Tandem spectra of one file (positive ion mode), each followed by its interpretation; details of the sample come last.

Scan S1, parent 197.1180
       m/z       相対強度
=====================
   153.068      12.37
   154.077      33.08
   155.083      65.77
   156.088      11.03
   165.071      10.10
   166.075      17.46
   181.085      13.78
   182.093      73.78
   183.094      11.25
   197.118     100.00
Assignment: Tentative composition C11H17O3+. Possibly formed in the source. Eluted at 3.6 min.

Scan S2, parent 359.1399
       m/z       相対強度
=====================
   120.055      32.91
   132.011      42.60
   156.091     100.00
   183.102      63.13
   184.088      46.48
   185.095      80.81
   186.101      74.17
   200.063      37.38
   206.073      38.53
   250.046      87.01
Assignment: Small ions: 120.055 C6H6N3+. Eluted at 3.7 min.

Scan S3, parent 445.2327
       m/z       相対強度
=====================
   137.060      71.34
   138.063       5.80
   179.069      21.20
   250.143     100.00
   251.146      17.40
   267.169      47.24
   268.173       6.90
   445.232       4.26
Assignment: [M+H]+ of C24H32N2O6; best candidate, uncertain: JBIR-94, COc1cc(CCC(=O)NCCCCNC(=O)CCc2ccc(O)c(OC)c2)ccc1O. Eluted at 3.7 min.
Annotated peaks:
- 137.060 = C8H9O2+
- 250.143 = C14H20NO3+ (C10H13NO3 lost)
- 445.232 = C24H33N2O6+ precursor
Structure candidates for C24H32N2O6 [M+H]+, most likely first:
- JBIR-94, COc1cc(CCC(=O)NCCCCNC(=O)CCc2ccc(O)c(OC)c2)ccc1O (67%)
- not listed (33%)

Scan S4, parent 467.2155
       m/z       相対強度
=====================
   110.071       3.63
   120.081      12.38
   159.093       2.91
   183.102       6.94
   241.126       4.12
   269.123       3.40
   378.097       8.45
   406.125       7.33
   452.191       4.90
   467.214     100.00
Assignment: Tentative composition C24H32N2NaO6+. This ion alone may not settle the call. Eluted at 3.7 min.
Annotated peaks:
- 120.081 = C8H10N+
- 452.191 = C23H29N2NaO6+•
- 467.214 = C24H32N2NaO6+ precursor

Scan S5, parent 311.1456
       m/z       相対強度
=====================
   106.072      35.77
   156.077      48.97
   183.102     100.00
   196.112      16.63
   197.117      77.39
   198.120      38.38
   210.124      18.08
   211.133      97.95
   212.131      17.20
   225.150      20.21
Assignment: Small ions: 156.077 C6H10N3O2+. Eluted at 3.8 min.

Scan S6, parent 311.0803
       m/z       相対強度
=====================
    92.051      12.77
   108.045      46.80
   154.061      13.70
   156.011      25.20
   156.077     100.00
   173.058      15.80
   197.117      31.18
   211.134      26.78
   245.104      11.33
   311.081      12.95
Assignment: [M+H]+ of C12H14N4O4S, probably Sulfadimethoxine, COc1cc(NS(=O)(=O)c2ccc(N)cc2)nc(OC)n1. Likely class: Benzene and substituted derivatives. Eluted at 3.8 min.
Annotated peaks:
- 92.051 = C6H6N+
- 108.045 = C6H6NO+
- 154.061 = C6H8N3O2+ (C6H7NO2S lost)
- 156.011 = C6H6NO2S+ (C6H9N3O2 lost)
- 156.077 = C6H10N3O2+ (C6H5NO2S lost)
- 245.104 = C12H13N4O2+ (H2O2S lost)
- 311.081 = C12H15N4O4S+ precursor
Structure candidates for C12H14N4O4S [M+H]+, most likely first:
- Sulfadimethoxine, COc1cc(NS(=O)(=O)c2ccc(N)cc2)nc(OC)n1 (75%)
- sulphamoprine, COc1cc(OC)nc(NS(=O)(=O)c2ccc(N)cc2)n1 (9%)
- Sulfadoxine, COc1ncnc(NS(=O)(=O)c2ccc(N)cc2)c1OC (5%)
- not listed (11%)

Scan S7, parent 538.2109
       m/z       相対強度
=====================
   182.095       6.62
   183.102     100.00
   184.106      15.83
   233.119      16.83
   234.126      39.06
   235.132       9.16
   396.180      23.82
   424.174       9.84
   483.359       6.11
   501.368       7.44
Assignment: Tentative composition C22H36NO14+. This scan alone may not settle the call. Eluted at 3.9 min.
Annotated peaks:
- 233.119 = C17H15N+•
- 234.126 = C14H18O3+•
- 396.180 = C20H28O8+•

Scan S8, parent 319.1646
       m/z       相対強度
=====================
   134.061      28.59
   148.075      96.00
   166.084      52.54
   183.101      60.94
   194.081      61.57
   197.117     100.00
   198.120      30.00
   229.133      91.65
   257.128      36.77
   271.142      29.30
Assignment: Ion C17H23N2O4+, likely [M+H]+ of C17H22N2O4; structure open. This scan alone may not settle the call. Eluted at 3.9 min.
Annotated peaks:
- 134.061 = C8H8NO+ (C9H15NO3 lost)
- 148.075 = C9H10NO+ (C8H13NO3 lost)
- 194.081 = C10H12NO3+ (C7H11NO lost)
- 197.117 = C11H17O3+ (C6H6N2O lost)
- 257.128 = C15H17N2O2+ (C2H6O2 lost)
Structure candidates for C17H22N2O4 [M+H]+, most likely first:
- CCc1c(Cc2[nH]c(C(=O)O)c(C)c2CC)[nH]c(C(=O)O)c1C (14%)
- not listed (86%)

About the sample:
Sample origin: Mus musculus
Acquired on: impact
Run details: extract: methanol-water (1:1); method: C18 RP-UHPLC, Bruker Maxis Impact, positive ESI; material: caecum tissue; health: healthy
Project: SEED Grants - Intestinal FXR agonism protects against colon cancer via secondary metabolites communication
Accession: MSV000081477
